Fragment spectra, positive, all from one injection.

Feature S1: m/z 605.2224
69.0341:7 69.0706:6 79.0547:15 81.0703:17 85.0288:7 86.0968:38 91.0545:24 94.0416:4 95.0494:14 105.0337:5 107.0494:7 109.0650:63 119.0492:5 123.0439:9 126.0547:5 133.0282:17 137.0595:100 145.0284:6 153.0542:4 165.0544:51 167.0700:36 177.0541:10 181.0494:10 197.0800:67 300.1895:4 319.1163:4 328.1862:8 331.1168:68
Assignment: Small ions: 123.0439 C7H7O2+, 109.0650 C7H9O+, 107.0494 C7H7O+, 95.0494 C6H7O+, 91.0545 C7H7+, 86.0968 C5H12N+, 85.0288 C4H5O2+, 81.0703 C6H9+, 79.0547 C6H7+. Often a marker: 91.0545 (benzyl or tropylium), 86.0968 (leucine or isoleucine immonium); isomers are possible. Energy setting: 27.5.

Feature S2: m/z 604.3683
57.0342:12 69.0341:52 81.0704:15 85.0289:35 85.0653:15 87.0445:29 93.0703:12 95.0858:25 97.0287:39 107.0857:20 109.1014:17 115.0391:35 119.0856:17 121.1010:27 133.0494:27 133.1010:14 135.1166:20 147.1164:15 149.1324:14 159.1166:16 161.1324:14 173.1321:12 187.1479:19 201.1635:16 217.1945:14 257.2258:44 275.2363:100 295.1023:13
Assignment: Ion formula probably C30H54NO11+. Confidence 0.87. Energy setting: 27.5.
Fragment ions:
- 295.1023 C11H19O9+
- 275.2363 C19H31O+
- 257.2258 C19H29+
- 217.1945 C16H25+
- 201.1635 C15H21+
- 187.1479 C14H19+
- 173.1321 C13H17+
- 161.1324 C12H17+
- 159.1166 C12H15+
- 149.1324 C11H17+
- 147.1164 C11H15+
- 135.1166 C10H15+
- 133.1010 C10H13+
- 133.0494 C5H9O4+
- 121.1010 C9H13+
- 119.0856 C9H11+
- 115.0391 C5H7O3+
- 109.1014 C8H13+
- 107.0857 C8H11+
- 97.0287 C5H5O2+
- 95.0858 C7H11+
- 93.0703 C7H9+
- 87.0445 C4H7O2+
- 85.0653 C5H9O+
- 85.0289 C4H5O2+
- 81.0704 C6H9+
- 69.0341 C4H5O+
- 57.0342 C3H5O+

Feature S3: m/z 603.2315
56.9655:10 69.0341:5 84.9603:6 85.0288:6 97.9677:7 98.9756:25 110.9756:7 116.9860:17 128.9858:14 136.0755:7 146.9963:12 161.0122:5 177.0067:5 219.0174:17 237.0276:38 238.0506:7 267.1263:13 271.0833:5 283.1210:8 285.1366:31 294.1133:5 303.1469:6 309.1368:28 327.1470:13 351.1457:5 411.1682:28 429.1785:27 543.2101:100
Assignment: Precursor loses C2H4O2 to 543.2101. Small ions: 136.0755 C8H10NO+, 85.0288 C4H5O2+. Energy setting: 27.5.

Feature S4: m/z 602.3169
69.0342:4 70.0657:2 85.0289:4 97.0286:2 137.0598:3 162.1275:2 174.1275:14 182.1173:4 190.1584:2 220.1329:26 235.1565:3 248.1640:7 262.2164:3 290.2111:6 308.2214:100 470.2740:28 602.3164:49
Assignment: Precursor loses C5H8O4 to 470.2740. Candidate ion formulas, none certain: C29H48NO12+, score 0.78. If C29H48NO12+: peaks explained: 470.2740 C24H40NO8+, 308.2214 C18H30NO3+, 290.2111 C18H28NO2+, 248.1640 C15H22NO2+, 220.1329 C13H18NO2+, 182.1173 C10H16NO2+, 174.1275 C12H16N+, 69.0342 C4H5O+. Energy setting: 27.5.

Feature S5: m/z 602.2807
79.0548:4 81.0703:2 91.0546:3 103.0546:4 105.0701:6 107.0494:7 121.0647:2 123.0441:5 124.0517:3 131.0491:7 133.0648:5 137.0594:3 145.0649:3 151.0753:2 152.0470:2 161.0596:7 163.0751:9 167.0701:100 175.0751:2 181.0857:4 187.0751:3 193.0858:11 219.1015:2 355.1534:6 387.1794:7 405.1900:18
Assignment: [M+NH4]+ of C28H40O13; a weak lead is COc1cc(CC(CO)C(COC2OC(CO)C(O)C(O)C2O)Cc2cc(OC)c(O)c(OC)c2)cc(OC)c1O or something close to it. Confidence 0.51. Energy setting: 27.5.
Candidates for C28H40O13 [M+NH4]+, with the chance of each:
- COc1cc(CC(CO)C(COC2OC(CO)C(O)C(O)C2O)Cc2cc(OC)c(O)c(OC)c2)cc(OC)c1O (0.23)
- COCC(Cc1cc(OC)c(O)c(OC)c1)C(COC1OC(CO)C(O)C(O)C1O)Cc1cc(O)c(O)c(OC)c1 (0.04)
- COc1cc(CC(CO)C(CO)Cc2cc(OC)c(OC3OC(CO)C(O)C(O)C3O)c(OC)c2)cc(OC)c1O (0.03)
- none of these (0.70)
Fragment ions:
- 405.1900 C22H29O7+
- 193.0858 C11H13O3+
- 167.0701 C9H11O3+
- 163.0751 C10H11O2+
- 161.0596 C10H9O2+
- 133.0648 C9H9O+
- 131.0491 C9H7O+
- 123.0441 C7H7O2+
- 107.0494 C7H7O+
- 105.0701 C8H9+
- 79.0548 C6H7+

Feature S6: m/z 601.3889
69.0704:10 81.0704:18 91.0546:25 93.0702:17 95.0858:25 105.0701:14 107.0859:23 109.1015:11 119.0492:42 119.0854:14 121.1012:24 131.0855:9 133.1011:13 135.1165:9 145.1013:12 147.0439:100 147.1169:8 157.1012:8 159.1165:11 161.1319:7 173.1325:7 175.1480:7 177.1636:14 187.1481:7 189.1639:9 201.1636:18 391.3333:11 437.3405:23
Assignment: Likely formula C39H52O5 ([M+H]+, ion C39H53O5+). Confidence 0.76. Energy setting: 27.5.
Candidates, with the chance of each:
- 3-O-cis-Coumaroylmaslinic acid, CC1(C)CCC2(C(=O)O)CCC3(C)C(=CCC4C5(C)CC(O)C(OC(=O)C=Cc6ccc(O)cc6)C(C)(C)C5CCC43C)C2C1 as [M+H-H2O]+ (0.06)
- CC1(C)CCC23CCC4(C)C5(C)CCC6C(C)(C)C(OC(=O)C=Cc7ccc(O)cc7)CCC6(C)C5C=CC4(OC2=O)C3C1 as [M+H]+ (in silico) (0.06)
- CC1CCC2(C(=O)O)CCC3(C)C(=CCC4C5(C)CC(O)C(OC(=O)C=Cc6ccc(O)cc6)C(C)(C)C5CCC43C)C2C1C as [M+H-H2O]+ (0.05)
- none of these (0.83)
Fragment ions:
- 437.3405 C30H45O2+
- 201.1636 C15H21+
- 189.1639 C14H21+
- 187.1481 C14H19+
- 177.1636 C13H21+
- 175.1480 C13H19+
- 173.1325 C13H17+
- 161.1319 C12H17+
- 159.1165 C12H15+
- 157.1012 C12H13+
- 147.1169 C11H15+
- 147.0439 C9H7O2+
- 145.1013 C11H13+
- 135.1165 C10H15+
- 133.1011 C10H13+
- 131.0855 C10H11+
- 121.1012 C9H13+
- 119.0854 C9H11+
- 119.0492 C8H7O+
- 109.1015 C8H13+
- 107.0859 C8H11+
- 105.0701 C8H9+
- 95.0858 C7H11+
- 93.0702 C7H9+
- 91.0546 C7H7+
- 81.0704 C6H9+
- 69.0704 C5H9+

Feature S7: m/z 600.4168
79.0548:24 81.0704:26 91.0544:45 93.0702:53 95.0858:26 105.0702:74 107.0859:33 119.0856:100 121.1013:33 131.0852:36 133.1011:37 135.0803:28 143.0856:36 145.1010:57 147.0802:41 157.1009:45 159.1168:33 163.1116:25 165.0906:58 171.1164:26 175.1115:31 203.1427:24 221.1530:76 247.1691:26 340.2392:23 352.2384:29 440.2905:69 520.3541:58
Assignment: Small ions: 171.1164 C13H15+, 163.1116 C11H15O+, 159.1168 C12H15+, 157.1009 C12H13+, 145.1010 C11H13+, 143.0856 C11H11+, 135.0803 C9H11O+, 133.1011 C10H13+, 131.0852 C10H11+, 121.1013 C9H13+, 119.0856 C9H11+, 107.0859 C8H11+, 105.0702 C8H9+, 95.0858 C7H11+, 93.0702 C7H9+, 91.0544 C7H7+, 81.0704 C6H9+, 79.0548 C6H7+. Often a marker: 91.0544 (benzyl or tropylium); isomers are possible. Energy setting: 27.5.

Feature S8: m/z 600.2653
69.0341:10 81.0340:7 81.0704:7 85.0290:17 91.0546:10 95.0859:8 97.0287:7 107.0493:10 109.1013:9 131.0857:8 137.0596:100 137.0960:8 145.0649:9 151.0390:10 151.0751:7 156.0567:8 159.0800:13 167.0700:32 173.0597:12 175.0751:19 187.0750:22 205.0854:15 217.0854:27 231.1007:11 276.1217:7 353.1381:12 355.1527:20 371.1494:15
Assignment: Likely formula C28H38O13 ([M+NH4]+, ion C28H42NO13+). Confidence 0.80. Energy setting: 27.5.
Candidates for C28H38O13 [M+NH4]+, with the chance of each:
- Tortoside B (Manglieside E), COc1cc(C2OCC(Cc3cc(OC)c(OC4OC(CO)C(O)C(O)C4O)c(OC)c3)C2CO)cc(OC)c1O (0.20)
- 5,5'-Dimethoxylariciresinol 4-O-glucoside, COc1cc(CC2COC(c3cc(OC)c(OC4OC(CO)C(O)C(O)C4O)c(OC)c3)C2CO)cc(OC)c1O (0.13)
- COc1cc(CC2COC(c3cc(OC)c(O)c(OC)c3)C2COC2OC(CO)C(O)C(O)C2O)cc(OC)c1O (0.05)
- COc1cc(C2c3cc(OC)c(OC)c(O)c3CC(CO)C2CO)cc(OC)c1OC1OC(CO)C(O)C(O)C1O (0.05)
- COc1cc(C(OC2OC(CO)C(O)C(O)C2O)C2Cc3c(cc(OC)c(O)c3OC)CC2CO)cc(OC)c1O (0.04)
- none of these (0.53)
Fragment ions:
- 217.0854 C13H13O3+
- 205.0854 C12H13O3+
- 187.0750 C12H11O2+
- 175.0751 C11H11O2+
- 173.0597 C11H9O2+
- 167.0700 C9H11O3+
- 159.0800 C11H11O+
- 151.0751 C9H11O2+
- 151.0390 C8H7O3+
- 145.0649 C10H9O+
- 137.0960 C9H13O+
- 137.0596 C8H9O2+
- 131.0857 C10H11+
- 109.1013 C8H13+
- 107.0493 C7H7O+
- 97.0287 C5H5O2+
- 95.0859 C7H11+
- 91.0546 C7H7+
- 85.0290 C4H5O2+
- 81.0704 C6H9+
- 81.0340 C5H5O+
- 69.0341 C4H5O+

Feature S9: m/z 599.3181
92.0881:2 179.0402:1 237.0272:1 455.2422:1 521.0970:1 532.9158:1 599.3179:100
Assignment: Ion formula probably C32H48NaO9+. Energy setting: 27.5.

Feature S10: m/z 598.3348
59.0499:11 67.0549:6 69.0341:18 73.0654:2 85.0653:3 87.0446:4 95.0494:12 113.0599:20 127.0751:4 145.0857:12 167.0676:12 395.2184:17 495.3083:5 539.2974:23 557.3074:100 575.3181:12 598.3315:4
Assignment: Candidate ion formulas, none certain: C27H53NO11P+, score 0.60; C32H49NNaO8+, score 0.21. The first would be C27H52NO11P as [M+H]+. If C27H53NO11P+: fragments: 557.3074 C25H50O11P+, 539.2974 C25H48O10P+, 495.3083 C24H48O8P+, 395.2184 C18H36O7P+, 145.0857 C7H13O3+, 113.0599 C6H9O2+, 95.0494 C6H7O+, 87.0446 C4H7O2+, 69.0341 C4H5O+, 67.0549 C5H7+, 59.0499 C3H7O+. Energy setting: 27.5.

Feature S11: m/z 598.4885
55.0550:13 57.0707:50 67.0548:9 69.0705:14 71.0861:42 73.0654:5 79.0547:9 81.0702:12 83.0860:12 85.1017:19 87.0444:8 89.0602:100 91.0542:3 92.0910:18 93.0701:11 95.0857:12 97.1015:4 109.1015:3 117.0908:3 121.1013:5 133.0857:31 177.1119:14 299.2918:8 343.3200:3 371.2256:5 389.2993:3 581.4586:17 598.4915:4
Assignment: [M+NH4]+ of C31H64O9; a weak lead is CCCCCCCCCCCCCCCOCCOCCOCCOCCOCCOCCOCCOCCO or something close to it. Confidence 0.61. Energy setting: 27.5.
Candidates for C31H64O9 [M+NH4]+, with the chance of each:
- CCCCCCCCCCCCCCCOCCOCCOCCOCCOCCOCCOCCOCCO (0.61)
- none of these (0.39)
Fragment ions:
- 598.4915 C31H68NO9+ precursor
- 121.1013 C9H13+
- 95.0857 C7H11+
- 93.0701 C7H9+
- 87.0444 C4H7O2+
- 85.1017 C6H13+
- 83.0860 C6H11+
- 81.0702 C6H9+
- 79.0547 C6H7+
- 73.0654 C4H9O+
- 71.0861 C5H11+
- 69.0705 C5H9+
- 67.0548 C5H7+
- 57.0707 C4H9+
- 55.0550 C4H7+

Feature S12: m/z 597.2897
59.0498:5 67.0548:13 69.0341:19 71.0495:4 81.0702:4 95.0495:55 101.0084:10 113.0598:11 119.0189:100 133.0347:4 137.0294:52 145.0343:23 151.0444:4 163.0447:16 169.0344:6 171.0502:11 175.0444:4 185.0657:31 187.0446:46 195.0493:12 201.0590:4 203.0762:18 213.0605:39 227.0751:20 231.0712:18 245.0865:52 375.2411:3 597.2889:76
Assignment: Small ions: 113.0598 C6H9O2+, 95.0495 C6H7O+, 69.0341 C4H5O+, 67.0548 C5H7+. Energy setting: 27.5.

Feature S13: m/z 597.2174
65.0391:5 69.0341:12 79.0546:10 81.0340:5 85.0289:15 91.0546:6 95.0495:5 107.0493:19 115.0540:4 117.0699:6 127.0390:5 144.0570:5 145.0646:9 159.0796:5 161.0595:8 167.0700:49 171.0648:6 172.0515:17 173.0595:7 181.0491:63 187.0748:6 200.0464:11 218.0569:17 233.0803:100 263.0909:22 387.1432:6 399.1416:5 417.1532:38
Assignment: [M+H]+ of C28H36O14; a weak lead is COc1cc(C(=O)C2COC(c3cc(OC)c(OC4OC(CO)C(O)C(O)C4O)c(OC)c3)C2CO)cc(OC)c1O or something close to it. Confidence 0.51. Energy setting: 27.5.
Fragment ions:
- 387.1432 C21H23O7+
- 263.0909 C14H15O5+
- 233.0803 C13H13O4+
- 218.0569 C12H10O4+•
- 200.0464 C12H8O3+•
- 187.0748 C12H11O2+
- 181.0491 C9H9O4+
- 173.0595 C11H9O2+
- 172.0515 C11H8O2+•
- 171.0648 C8H11O4+
- 167.0700 C9H11O3+
- 161.0595 C10H9O2+
- 159.0796 C11H11O+
- 145.0646 C10H9O+
- 127.0390 C6H7O3+
- 117.0699 C9H9+
- 115.0540 C9H7+
- 107.0493 C7H7O+
- 95.0495 C6H7O+
- 91.0546 C7H7+
- 85.0289 C4H5O2+
- 81.0340 C5H5O+
- 79.0546 C6H7+
- 69.0341 C4H5O+
- 65.0391 C5H5+

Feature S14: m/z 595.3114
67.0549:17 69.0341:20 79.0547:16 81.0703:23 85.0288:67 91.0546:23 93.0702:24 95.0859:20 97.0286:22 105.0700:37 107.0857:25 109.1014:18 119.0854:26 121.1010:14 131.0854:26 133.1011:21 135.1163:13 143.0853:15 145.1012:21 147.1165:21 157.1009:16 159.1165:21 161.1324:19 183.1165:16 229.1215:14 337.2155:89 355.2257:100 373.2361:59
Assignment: The ion is C31H47O11+. Class: Steroids and steroid derivatives. Confidence 1.00. Energy setting: 27.5.
Fragment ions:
- 337.2155 C23H29O2+
- 229.1215 C15H17O2+
- 183.1165 C14H15+
- 161.1324 C12H17+
- 159.1165 C12H15+
- 157.1009 C12H13+
- 147.1165 C11H15+
- 145.1012 C11H13+
- 143.0853 C11H11+
- 135.1163 C10H15+
- 133.1011 C10H13+
- 131.0854 C10H11+
- 121.1010 C9H13+
- 119.0854 C9H11+
- 109.1014 C8H13+
- 107.0857 C8H11+
- 105.0700 C8H9+
- 97.0286 C5H5O2+
- 95.0859 C7H11+
- 93.0702 C7H9+
- 91.0546 C7H7+
- 85.0288 C4H5O2+
- 81.0703 C6H9+
- 79.0547 C6H7+
- 69.0341 C4H5O+
- 67.0549 C5H7+

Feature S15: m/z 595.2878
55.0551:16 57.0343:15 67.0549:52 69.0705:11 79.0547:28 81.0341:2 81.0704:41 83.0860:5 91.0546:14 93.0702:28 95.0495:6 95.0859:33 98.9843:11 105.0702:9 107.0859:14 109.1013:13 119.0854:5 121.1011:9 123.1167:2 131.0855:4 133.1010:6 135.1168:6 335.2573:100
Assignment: Tentatively the lipid LPI 18:3 (C27H47O12P, [M+H]+). Confidence 0.64. Energy setting: 27.5.
Fragment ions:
- 335.2573 C21H35O3+
- 135.1168 C10H15+
- 133.1010 C10H13+
- 131.0855 C10H11+
- 121.1011 C9H13+
- 119.0854 C9H11+
- 109.1013 C8H13+
- 107.0859 C8H11+
- 105.0702 C8H9+
- 98.9843 H4O4P+
- 95.0859 C7H11+
- 95.0495 C6H7O+
- 93.0702 C7H9+
- 91.0546 C7H7+
- 83.0860 C6H11+
- 81.0704 C6H9+
- 79.0547 C6H7+
- 69.0705 C5H9+
- 67.0549 C5H7+
- 57.0343 C3H5O+
- 55.0551 C4H7+

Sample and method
Organism listed for the study: Crataegus pinnatifida
Instrument: Q Exactive
Dataset: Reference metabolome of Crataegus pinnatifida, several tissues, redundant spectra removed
